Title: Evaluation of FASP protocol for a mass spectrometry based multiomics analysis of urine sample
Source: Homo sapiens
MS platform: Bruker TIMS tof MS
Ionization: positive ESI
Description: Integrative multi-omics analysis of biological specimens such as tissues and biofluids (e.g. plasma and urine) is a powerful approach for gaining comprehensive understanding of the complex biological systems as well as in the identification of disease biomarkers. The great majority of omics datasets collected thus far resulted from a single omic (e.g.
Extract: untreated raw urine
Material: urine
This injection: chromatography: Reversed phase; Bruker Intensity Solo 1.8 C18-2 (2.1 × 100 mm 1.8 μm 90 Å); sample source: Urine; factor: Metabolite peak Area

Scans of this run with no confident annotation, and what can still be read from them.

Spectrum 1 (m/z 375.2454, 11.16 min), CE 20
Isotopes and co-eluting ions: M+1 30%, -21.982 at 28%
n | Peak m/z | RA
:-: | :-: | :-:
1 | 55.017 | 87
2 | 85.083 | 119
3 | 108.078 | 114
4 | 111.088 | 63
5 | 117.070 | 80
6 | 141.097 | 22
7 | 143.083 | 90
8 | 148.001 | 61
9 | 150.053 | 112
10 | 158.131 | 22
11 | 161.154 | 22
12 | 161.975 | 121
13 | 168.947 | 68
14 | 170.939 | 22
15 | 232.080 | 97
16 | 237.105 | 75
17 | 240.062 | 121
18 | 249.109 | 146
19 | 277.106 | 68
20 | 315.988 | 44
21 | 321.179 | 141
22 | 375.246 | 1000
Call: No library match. No formula scored well. Small ions: 161.154 C9H21O2+, 55.017 C3H3O+.

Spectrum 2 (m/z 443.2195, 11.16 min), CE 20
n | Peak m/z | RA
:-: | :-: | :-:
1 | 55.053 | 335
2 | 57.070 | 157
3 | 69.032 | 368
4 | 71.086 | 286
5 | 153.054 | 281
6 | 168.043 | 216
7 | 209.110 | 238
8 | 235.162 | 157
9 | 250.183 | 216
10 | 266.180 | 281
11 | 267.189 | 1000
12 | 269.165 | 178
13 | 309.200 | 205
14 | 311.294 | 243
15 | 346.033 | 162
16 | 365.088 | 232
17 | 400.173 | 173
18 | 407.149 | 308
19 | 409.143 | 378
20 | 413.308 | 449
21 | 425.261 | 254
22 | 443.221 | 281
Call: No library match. No formula scored well. Precursor loses C6H8O6 to 267.189. Small ions: 71.086 C5H11+, 57.070 C4H9+, 55.053 C4H7+.

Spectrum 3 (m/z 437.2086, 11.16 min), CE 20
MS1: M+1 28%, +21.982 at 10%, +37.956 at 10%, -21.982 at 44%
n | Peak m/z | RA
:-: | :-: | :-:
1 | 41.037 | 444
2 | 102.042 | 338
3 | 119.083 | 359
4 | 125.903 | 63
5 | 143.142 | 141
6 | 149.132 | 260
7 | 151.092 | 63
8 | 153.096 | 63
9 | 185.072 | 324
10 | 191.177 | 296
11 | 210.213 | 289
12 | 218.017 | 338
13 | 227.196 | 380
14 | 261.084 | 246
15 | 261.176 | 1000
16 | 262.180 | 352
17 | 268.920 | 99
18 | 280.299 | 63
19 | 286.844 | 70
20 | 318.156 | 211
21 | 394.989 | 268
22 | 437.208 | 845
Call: Best ion formula, uncertain: C21H34NaO8+. A better scan would help confirm this.

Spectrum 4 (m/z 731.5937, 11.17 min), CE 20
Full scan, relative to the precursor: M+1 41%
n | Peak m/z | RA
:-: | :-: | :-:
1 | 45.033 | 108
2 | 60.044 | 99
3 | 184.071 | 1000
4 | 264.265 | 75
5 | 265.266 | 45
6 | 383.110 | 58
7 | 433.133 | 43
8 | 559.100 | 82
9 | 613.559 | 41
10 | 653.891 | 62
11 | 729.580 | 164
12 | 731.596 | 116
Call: Best ion formula, uncertain: C41H84N2O6P+. A better scan would help confirm this.
Fragment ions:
731.596 C41H84N2O6P+ precursor
265.266 C17H33N2+
264.265 C18H34N+
184.071 C5H15NO4P+
60.044 C2H6NO+
45.033 C2H5O+

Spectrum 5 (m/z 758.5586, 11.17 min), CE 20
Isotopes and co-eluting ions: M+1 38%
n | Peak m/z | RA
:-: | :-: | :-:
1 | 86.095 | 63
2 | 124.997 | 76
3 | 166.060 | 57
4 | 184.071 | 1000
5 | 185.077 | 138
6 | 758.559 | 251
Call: Tentatively the lipid PC 34:2 (C42H80NO8P, [M+H]+).
Fragment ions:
758.559 C42H81NO8P+ precursor
184.071 C5H15NO4P+
166.060 C5H13NO3P+
124.997 C2H6O4P+
86.095 C5H12N+

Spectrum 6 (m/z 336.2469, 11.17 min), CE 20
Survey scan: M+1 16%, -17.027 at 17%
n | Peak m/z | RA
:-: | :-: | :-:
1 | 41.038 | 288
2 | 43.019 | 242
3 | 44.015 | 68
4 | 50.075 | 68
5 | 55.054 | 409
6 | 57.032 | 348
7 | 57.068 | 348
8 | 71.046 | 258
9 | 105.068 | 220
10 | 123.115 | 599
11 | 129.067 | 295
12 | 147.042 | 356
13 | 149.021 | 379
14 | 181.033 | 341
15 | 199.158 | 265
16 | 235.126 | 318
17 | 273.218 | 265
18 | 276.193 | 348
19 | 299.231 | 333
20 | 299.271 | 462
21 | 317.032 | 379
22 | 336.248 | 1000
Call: Best ion formula, uncertain: C20H34NO3+. This ion alone may not settle the call.
Fragment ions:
336.248 C20H34NO3+ precursor
276.193 C17H26NO2+ (C3H8O lost)
273.218 C19H29O+ (CH5NO2 lost)
149.021 C8H5O3+
147.042 C9H7O2+
123.115 C9H15+
105.068 C8H9+
57.068 C4H9+
57.032 C3H5O+
55.054 C4H7+
43.019 C2H3O+
41.038 C3H5+

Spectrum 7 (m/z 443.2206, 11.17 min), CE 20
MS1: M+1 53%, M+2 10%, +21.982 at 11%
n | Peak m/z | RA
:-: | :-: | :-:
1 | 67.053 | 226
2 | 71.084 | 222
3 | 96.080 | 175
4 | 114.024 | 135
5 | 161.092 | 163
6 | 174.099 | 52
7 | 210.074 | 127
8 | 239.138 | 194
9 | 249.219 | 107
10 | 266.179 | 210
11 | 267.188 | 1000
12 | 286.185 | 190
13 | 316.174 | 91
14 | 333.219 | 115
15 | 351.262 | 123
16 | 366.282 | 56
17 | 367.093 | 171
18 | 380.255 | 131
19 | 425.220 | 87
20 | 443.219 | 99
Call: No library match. No formula scored well. Precursor loses C6H8O6 to 267.188. Small ions: 71.084 C5H11+.

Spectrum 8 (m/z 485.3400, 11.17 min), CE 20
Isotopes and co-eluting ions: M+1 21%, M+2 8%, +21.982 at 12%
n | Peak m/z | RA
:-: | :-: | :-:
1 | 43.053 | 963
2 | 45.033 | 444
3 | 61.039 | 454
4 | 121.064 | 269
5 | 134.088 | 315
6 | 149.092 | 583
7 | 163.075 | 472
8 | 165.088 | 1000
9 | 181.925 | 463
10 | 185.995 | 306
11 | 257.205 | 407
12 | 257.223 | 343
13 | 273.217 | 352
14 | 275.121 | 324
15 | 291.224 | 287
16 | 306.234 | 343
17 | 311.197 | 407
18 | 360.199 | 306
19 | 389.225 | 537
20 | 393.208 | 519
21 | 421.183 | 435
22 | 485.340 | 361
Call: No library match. No formula scored well. Small ions: 45.033 C2H5O+, 43.053 C3H7+.

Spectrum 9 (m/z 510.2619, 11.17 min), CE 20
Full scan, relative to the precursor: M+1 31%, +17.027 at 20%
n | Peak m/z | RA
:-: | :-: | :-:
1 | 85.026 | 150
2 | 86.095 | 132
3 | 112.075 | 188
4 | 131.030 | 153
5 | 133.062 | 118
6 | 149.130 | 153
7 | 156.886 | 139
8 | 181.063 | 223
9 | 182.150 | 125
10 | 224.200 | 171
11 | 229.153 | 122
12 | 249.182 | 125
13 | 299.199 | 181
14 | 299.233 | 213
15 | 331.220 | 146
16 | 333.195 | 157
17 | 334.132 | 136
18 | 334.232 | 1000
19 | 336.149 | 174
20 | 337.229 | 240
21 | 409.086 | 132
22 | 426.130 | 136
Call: Best ion formula, uncertain: C26H40NO9+. A better scan would help confirm this.
Fragment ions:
299.233 C21H31O+
299.199 C20H27O2+
249.182 C16H25O2+
224.200 C14H26NO+
181.063 C13H9O+
112.075 C6H10NO+
86.095 C5H12N+

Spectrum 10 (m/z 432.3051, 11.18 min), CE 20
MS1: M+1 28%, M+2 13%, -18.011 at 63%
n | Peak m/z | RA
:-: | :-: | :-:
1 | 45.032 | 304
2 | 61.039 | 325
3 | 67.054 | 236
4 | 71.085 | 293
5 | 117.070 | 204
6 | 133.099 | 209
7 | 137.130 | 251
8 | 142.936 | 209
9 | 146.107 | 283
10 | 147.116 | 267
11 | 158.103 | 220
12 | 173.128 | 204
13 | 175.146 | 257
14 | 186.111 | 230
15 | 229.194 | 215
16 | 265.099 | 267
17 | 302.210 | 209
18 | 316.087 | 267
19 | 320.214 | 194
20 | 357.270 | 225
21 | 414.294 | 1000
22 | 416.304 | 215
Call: Best ion formula, uncertain: C26H42NO4+. A better scan would help confirm this.
Fragment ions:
414.294 C26H40NO3+ (H2O lost)
302.210 C19H28NO2+
229.194 C17H25+
186.111 C9H16NO3+
175.146 C13H19+
147.116 C11H15+
137.130 C10H17+
117.070 C9H9+
71.085 C5H11+
67.054 C5H7+
45.032 C2H5O+

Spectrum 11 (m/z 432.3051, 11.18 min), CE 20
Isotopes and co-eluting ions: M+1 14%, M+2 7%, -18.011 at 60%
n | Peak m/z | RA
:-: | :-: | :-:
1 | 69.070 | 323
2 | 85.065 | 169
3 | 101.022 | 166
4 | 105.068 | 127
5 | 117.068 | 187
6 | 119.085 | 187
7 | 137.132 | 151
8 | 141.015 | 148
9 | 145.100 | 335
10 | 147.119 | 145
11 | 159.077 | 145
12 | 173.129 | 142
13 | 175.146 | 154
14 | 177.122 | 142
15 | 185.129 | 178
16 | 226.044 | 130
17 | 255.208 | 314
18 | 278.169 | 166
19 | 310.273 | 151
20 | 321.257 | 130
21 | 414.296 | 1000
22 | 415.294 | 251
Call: Ion formula C26H42NO4+; adduct and structure open. A better scan would help confirm this.
Fragment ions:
414.296 C26H40NO3+ (H2O lost)
321.257 C24H33+
310.273 C19H36NO2+
255.208 C19H27+
175.146 C13H19+
145.100 C11H13+
137.132 C10H17+
119.085 C9H11+
117.068 C9H9+
105.068 C8H9+
101.022 C4H5O3+
85.065 C5H9O+
69.070 C5H9+

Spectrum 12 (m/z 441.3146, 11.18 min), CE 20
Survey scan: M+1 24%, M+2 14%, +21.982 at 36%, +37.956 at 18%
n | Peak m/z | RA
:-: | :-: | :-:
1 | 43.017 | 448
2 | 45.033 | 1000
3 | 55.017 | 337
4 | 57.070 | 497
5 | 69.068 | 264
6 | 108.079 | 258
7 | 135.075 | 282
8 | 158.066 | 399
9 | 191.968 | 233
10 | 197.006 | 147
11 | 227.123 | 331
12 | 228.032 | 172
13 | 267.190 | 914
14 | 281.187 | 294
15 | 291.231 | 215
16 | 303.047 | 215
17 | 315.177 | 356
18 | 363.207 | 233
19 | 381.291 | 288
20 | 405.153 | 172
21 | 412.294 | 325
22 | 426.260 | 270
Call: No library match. No formula scored well. Precursor loses C2H4O2 to 381.291. Small ions: 69.068 C5H9+, 57.070 C4H9+, 55.017 C3H3O+, 45.033 C2H5O+, 43.017 C2H3O+.

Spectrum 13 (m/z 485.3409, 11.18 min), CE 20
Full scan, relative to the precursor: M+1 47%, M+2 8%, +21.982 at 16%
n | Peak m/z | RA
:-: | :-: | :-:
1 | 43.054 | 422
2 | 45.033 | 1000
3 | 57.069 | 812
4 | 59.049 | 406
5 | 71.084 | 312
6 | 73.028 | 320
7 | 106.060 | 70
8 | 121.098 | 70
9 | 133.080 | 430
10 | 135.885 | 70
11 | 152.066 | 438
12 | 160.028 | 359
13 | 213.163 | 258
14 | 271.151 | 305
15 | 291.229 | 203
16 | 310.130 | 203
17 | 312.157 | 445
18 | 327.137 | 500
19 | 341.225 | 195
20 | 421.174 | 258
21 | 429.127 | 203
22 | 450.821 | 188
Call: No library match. No formula scored well. Small ions: 73.028 C3H5O2+, 71.084 C5H11+, 59.049 C3H7O+, 57.069 C4H9+, 45.033 C2H5O+, 43.054 C3H7+.

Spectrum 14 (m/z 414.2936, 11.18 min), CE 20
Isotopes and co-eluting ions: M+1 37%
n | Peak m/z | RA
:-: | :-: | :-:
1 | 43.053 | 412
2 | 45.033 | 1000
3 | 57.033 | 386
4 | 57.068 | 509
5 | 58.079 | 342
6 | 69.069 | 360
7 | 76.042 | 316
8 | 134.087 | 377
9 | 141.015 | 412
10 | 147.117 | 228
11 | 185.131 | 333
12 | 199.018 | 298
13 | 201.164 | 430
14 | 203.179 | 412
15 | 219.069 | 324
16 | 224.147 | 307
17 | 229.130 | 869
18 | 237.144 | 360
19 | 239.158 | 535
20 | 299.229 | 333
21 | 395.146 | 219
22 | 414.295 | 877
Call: Best ion formula, uncertain: C26H40NO3+. This ion alone may not settle the call.

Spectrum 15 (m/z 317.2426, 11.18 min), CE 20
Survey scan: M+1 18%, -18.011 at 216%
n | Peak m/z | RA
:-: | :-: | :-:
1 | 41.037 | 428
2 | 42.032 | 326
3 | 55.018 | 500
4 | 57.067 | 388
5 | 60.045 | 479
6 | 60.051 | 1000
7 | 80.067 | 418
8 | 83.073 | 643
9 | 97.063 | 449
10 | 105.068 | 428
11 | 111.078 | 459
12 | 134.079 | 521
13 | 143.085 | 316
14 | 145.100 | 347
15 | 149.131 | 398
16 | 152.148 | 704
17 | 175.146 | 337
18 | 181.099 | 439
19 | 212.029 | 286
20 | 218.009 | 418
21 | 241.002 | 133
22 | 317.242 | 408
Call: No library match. No formula scored well. Small ions: 134.079 C5H12NO3+, 60.045 C2H6NO+, 55.018 C3H3O+, 41.037 C3H5+.

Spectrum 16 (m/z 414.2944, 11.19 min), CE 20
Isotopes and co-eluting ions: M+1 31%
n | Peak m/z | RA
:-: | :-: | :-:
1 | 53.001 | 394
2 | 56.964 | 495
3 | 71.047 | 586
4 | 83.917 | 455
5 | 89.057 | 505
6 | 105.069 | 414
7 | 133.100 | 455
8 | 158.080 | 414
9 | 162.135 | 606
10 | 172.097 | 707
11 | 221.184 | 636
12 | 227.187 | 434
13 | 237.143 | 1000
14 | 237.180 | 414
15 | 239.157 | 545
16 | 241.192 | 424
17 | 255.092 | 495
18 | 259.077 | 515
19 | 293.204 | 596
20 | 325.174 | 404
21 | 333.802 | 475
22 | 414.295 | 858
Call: Best ion formula, uncertain: C26H40NO3+. This ion alone may not settle the call. Much of the strong signal is not assigned to this ion.

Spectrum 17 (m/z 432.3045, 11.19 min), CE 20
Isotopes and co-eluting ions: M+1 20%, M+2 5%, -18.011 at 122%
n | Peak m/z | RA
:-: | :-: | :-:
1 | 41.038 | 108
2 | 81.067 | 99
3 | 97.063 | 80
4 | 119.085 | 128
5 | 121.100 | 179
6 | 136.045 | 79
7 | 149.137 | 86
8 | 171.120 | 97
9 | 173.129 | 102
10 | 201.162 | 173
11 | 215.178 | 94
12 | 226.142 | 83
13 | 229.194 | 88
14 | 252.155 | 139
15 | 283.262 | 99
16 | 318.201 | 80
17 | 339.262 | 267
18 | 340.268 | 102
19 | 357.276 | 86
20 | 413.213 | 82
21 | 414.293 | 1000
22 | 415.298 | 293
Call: Ion formula C26H42NO4+; adduct and structure open. A better scan would help confirm this.

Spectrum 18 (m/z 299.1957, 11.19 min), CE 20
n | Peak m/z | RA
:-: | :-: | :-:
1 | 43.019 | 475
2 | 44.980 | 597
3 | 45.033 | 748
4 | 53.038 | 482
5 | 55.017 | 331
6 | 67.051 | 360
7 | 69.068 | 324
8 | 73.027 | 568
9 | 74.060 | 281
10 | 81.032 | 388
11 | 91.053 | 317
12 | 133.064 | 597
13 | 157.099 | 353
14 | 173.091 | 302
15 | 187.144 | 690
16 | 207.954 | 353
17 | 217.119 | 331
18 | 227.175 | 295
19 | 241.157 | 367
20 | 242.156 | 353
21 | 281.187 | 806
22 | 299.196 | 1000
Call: Best ion formula, uncertain: C20H27O2+. A better scan would help confirm this. The spectrum may be mixed.
Fragment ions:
299.196 C20H27O2+ precursor
281.187 C20H25O+ (H2O lost)
241.157 C17H21O+ (C3H6O lost)
217.119 C14H17O2+ (C6H10 lost)
157.099 C12H13+
133.064 C9H9O+
91.053 C7H7+
81.032 C5H5O+
73.027 C3H5O2+
69.068 C5H9+
55.017 C3H3O+
53.038 C4H5+
45.033 C2H5O+
43.019 C2H3O+
Structure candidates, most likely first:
15-deoxy-PGJ2, CCCCCC=CC=C1C(=O)C=CC1CC=CCCCC(=O)O as [M+H-H2O]+ (6%)
Norethynodrel, C#CC1(O)CCC2C3CCC4=C(CCC(=O)C4)C3CCC21C as [M+H]+ (4%)
other (90%)

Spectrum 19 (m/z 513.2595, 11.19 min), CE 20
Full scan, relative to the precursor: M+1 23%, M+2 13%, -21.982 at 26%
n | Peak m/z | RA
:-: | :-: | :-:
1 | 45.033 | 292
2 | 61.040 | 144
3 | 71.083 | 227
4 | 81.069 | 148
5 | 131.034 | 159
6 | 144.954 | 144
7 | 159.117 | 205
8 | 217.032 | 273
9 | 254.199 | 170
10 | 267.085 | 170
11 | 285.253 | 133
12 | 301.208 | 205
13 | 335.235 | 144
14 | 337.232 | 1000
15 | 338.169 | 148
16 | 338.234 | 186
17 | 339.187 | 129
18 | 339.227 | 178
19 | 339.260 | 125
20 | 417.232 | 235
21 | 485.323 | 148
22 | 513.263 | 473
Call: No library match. No formula scored well. Precursor loses C6H8O6 to 337.232. Small ions: 45.033 C2H5O+.

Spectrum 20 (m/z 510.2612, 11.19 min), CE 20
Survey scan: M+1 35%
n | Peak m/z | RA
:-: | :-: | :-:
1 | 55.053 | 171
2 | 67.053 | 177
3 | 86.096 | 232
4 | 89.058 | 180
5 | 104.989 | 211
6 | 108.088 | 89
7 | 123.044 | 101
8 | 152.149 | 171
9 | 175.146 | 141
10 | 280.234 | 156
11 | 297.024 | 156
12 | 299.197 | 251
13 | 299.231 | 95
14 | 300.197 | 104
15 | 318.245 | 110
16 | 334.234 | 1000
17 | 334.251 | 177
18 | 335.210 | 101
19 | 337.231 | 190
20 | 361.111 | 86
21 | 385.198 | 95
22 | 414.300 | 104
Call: Best ion formula, uncertain: C26H40NO9+. A better scan would help confirm this.
Fragment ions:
385.198 C23H29O5+
334.251 C24H32N+
300.197 C19H26NO2+
299.197 C20H27O2+
297.024 C12H9O9+
175.146 C13H19+
123.044 C7H7O2+
89.058 C4H9O2+
86.096 C5H12N+
67.053 C5H7+
55.053 C4H7+

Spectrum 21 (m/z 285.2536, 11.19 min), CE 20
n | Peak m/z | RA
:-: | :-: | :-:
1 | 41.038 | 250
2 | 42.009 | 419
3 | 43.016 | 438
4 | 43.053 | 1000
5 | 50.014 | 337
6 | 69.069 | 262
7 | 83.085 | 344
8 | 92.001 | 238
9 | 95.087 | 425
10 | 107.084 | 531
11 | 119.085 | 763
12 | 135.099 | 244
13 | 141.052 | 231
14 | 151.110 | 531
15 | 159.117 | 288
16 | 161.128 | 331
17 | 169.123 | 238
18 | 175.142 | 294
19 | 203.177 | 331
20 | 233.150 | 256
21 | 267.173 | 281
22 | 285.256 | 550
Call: Best ion formula, uncertain: C21H33+. A better scan would help confirm this. The spectrum may be mixed.

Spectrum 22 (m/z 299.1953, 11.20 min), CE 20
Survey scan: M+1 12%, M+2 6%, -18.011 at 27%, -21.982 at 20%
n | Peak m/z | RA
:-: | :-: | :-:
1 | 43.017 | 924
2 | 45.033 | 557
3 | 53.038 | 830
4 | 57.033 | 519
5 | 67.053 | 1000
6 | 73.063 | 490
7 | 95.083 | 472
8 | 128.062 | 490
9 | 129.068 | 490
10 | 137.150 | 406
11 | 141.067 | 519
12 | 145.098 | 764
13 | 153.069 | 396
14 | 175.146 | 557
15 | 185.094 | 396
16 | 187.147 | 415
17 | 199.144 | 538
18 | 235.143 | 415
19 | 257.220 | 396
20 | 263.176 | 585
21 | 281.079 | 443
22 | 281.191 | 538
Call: Best ion formula, uncertain: C20H27O2+. A better scan would help confirm this.
Fragment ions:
281.191 C20H25O+ (H2O lost)
263.176 C20H23+ (2 H2O lost)
187.147 C14H19+
185.094 C13H13O+
175.146 C13H19+
153.069 C12H9+
129.068 C10H9+
73.063 C4H9O+
67.053 C5H7+
57.033 C3H5O+
53.038 C4H5+
45.033 C2H5O+
43.017 C2H3O+
Structure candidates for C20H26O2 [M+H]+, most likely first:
Norethynodrel, C#CC1(O)CCC2C3CCC4=C(CCC(=O)C4)C3CCC21C (6%)
Norethindrone, C#CC1(O)CCC2C3CCC4=CC(=O)CCC4C3CCC21C (6%)
other (88%)
